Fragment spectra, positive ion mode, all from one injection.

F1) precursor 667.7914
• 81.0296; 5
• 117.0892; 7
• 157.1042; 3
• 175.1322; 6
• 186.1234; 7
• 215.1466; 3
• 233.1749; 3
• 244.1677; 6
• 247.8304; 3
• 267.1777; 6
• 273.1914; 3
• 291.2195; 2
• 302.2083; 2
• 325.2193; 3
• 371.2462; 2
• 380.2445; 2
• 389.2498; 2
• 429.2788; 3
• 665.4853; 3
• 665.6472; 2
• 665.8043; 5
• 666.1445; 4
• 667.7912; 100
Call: Reads as inorganic or metal-containing ion. A better scan would help confirm this. Retention 9.9 min.

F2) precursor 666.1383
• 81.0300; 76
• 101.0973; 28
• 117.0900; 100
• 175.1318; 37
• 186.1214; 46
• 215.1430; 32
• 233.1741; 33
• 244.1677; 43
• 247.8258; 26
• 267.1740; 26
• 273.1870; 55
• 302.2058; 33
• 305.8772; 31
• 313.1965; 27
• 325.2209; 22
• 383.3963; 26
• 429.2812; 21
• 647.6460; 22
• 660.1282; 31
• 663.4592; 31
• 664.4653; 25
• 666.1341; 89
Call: Reads as inorganic or metal-containing ion. A better scan would help confirm this. Retention 9.9 min.

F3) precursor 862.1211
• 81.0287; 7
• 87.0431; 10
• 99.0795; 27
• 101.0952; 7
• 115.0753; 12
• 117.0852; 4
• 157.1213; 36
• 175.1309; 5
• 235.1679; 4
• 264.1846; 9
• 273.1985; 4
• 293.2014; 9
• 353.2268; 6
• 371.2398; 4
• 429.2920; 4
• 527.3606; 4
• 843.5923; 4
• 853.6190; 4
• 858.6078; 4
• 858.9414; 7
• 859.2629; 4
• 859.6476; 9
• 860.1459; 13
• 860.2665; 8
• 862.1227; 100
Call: Low-mass fragments fit 115.0753 C6H11O2+, 87.0431 C4H7O2+. Retention 9.9 min.

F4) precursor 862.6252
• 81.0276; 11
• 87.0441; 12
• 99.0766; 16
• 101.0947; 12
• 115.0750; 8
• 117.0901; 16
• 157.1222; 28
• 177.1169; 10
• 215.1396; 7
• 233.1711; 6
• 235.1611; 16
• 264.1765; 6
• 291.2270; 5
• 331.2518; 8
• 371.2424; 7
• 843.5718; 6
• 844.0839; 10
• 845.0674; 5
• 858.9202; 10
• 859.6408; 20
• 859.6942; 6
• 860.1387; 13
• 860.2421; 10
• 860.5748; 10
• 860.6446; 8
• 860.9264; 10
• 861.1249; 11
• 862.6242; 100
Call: Low-mass fragments fit 157.1222 C9H17O2+, 115.0750 C6H11O2+, 87.0441 C4H7O2+. Retention 9.8 min.

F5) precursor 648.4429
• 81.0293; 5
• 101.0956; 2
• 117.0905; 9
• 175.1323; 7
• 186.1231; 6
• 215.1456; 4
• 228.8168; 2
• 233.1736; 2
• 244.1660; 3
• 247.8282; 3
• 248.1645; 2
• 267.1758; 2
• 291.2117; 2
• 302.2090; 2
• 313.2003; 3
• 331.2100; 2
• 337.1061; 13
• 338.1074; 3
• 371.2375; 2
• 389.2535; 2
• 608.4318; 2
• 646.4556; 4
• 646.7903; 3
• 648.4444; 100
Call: Low-mass fragments fit 117.0905 C6H13O2+, 101.0956 C6H13O+. Retention 9.7 min.

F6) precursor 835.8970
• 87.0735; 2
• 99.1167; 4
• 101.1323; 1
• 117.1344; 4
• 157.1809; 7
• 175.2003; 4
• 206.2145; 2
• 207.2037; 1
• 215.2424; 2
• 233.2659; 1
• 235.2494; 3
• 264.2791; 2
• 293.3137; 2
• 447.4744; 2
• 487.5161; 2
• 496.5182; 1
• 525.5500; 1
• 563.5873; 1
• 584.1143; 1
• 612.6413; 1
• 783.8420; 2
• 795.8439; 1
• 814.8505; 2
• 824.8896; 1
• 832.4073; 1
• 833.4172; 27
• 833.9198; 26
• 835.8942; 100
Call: Low-mass fragments fit 101.1323 C7H17+, 99.1167 C7H15+. Retention 9.6 min.

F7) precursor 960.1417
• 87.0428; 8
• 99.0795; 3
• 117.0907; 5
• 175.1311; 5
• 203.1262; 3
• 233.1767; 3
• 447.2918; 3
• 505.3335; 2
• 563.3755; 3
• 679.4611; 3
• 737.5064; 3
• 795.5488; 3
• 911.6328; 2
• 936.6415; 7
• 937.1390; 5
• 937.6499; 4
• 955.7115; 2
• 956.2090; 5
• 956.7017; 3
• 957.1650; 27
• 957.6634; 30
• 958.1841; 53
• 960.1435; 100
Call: Low-mass fragments fit 117.0907 C6H13O2+, 87.0428 C4H7O2+. Retention 9.8 min.

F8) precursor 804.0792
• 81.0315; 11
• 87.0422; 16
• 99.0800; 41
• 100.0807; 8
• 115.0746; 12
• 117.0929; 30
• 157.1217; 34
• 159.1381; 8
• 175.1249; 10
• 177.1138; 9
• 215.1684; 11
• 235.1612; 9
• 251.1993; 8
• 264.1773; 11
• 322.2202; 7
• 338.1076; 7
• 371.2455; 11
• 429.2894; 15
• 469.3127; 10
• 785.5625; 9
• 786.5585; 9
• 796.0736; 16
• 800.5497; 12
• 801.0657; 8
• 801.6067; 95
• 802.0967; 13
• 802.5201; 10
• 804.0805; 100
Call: Low-mass fragments fit 157.1217 C9H17O2+, 99.0800 C6H11O+. Retention 9.4 min.

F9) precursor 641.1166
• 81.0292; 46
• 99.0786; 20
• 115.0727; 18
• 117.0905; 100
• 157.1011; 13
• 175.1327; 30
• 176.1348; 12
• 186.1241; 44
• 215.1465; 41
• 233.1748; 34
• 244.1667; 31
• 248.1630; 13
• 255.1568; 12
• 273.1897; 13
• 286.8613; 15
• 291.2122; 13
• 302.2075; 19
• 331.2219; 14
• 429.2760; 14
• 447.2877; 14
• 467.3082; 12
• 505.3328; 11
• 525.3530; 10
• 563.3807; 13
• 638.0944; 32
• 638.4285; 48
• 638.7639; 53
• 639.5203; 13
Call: Tentative composition C30H25O16+. A better scan would help confirm this. Some main peaks are unassigned, so the spectrum may be mixed. Retention 9.7 min.

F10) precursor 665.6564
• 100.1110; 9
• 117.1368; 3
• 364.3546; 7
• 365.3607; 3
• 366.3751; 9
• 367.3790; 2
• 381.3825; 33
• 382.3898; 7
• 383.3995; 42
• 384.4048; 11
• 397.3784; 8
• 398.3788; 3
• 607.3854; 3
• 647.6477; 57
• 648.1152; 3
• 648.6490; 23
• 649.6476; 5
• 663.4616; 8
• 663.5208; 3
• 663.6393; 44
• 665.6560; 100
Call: Tentative composition C42H85N2O3+. Retention 9.8 min.

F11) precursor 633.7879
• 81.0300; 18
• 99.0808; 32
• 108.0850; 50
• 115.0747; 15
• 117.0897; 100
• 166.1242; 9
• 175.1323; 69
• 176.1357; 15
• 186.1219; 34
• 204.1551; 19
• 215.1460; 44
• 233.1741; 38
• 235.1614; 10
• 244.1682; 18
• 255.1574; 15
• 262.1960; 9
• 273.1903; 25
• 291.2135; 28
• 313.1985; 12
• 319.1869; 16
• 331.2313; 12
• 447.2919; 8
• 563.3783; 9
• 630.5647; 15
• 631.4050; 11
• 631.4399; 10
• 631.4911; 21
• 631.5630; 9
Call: Low-mass fragments fit 115.0747 C6H11O2+. Retention 9.8 min.

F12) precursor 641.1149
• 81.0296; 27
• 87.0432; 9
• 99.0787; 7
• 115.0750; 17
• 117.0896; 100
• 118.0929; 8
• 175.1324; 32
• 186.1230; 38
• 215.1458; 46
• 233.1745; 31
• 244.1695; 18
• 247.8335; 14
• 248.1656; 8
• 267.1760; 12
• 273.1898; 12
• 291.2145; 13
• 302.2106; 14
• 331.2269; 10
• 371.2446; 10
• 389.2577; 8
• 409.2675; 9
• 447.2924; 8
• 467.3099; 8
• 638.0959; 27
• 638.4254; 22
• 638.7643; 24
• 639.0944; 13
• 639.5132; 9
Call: Tentative composition C30H25O16+. A better scan would help confirm this. Retention 9.7 min.

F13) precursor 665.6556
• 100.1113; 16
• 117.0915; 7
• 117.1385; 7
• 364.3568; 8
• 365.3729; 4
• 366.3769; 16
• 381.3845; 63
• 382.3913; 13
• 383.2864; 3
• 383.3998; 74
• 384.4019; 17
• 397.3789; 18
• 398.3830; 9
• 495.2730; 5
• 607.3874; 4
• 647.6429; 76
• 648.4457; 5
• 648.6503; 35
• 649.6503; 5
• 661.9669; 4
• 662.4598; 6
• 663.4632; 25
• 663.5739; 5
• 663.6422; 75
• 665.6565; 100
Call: Neutral losses: H2O to 647.6429. Low-mass fragments fit 117.1385 C6H17N2+, 100.1113 C6H14N+. Retention 9.8 min.

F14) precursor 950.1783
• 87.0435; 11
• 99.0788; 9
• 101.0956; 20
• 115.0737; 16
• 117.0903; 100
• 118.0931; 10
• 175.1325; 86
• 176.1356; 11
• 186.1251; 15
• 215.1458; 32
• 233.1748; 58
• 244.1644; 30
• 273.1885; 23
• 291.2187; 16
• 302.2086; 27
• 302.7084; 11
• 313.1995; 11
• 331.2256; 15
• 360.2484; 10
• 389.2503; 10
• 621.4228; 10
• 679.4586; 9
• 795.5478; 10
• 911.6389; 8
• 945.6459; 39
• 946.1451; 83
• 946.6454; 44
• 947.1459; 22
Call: Low-mass fragments fit 117.0903 C6H13O2+, 101.0956 C6H13O+, 87.0435 C4H7O2+. Retention 9.7 min.

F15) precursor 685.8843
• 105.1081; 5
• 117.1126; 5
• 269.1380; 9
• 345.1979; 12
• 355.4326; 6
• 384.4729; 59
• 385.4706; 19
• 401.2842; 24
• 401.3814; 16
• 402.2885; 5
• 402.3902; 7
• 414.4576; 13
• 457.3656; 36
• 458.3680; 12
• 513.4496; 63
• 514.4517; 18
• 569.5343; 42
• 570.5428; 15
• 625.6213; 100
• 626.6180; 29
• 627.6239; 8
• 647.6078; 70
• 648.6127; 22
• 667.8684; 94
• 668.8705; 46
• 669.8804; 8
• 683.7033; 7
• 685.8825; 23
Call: Neutral losses: H2O to 667.8684. Low-mass fragments fit 117.1126 C4H13N4+. Retention 9.6 min.

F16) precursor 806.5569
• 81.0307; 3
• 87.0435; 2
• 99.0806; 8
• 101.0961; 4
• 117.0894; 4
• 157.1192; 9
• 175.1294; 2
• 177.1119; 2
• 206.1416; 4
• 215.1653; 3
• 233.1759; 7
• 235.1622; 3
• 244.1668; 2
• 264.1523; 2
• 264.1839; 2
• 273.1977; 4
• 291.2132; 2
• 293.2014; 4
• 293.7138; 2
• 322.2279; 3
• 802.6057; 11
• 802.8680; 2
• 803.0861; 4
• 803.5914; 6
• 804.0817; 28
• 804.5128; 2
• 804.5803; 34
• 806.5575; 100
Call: Low-mass fragments fit 101.0961 C6H13O+, 99.0806 C6H11O+, 87.0435 C4H7O2+. Retention 9.4 min.

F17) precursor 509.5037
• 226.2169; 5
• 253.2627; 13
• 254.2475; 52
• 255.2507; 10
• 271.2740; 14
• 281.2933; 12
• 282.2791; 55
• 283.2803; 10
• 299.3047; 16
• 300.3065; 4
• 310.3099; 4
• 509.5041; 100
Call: [M+H]+ of C32H64N2O2; a weak lead is N-[2-(tetradecanoylamino)ethyl]hexadecanamide, CCCCCCCCCCCCCCCC(=O)NCCNC(=O)CCCCCCCCCCCCC or something close to it. Retention 9.7 min.
Ranked candidates for C32H64N2O2 [M+H]+: N-[2-(tetradecanoylamino)ethyl]hexadecanamide, CCCCCCCCCCCCCCCC(=O)NCCNC(=O)CCCCCCCCCCCCC, p=0.50; none of these, p=0.50
Annotated peaks: m/z 253.2627 C16H33N2+; m/z 254.2475 C16H32NO+; m/z 271.2740 C16H35N2O+; m/z 281.2933 C18H37N2+; m/z 282.2791 C18H36NO+; m/z 299.3047 C18H39N2O+; m/z 310.3099 C20H40NO+; m/z 509.5041 C32H65N2O2+ precursor

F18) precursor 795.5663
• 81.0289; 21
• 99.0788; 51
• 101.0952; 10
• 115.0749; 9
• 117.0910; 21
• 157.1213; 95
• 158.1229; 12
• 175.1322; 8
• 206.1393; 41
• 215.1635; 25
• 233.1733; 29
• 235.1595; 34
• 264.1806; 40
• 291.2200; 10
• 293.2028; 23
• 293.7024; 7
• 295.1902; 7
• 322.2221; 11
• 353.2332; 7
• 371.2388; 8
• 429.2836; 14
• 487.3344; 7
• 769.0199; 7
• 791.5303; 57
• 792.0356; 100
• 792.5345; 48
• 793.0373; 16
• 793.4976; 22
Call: Low-mass fragments fit 117.0910 C6H13O2+, 115.0749 C6H11O2+. Retention 9.4 min.

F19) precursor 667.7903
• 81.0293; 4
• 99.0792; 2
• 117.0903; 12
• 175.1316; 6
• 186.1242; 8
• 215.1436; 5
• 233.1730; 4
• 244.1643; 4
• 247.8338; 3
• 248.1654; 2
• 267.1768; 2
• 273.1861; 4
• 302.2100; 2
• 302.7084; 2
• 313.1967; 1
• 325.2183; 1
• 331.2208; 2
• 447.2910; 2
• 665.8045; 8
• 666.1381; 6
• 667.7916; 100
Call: Reads as inorganic or metal-containing ion. A better scan would help confirm this. Retention 9.9 min.

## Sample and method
Source: Homo sapiens
MS platform: maXis
Run details: material: feces
Study: Danone fermentation study
Repository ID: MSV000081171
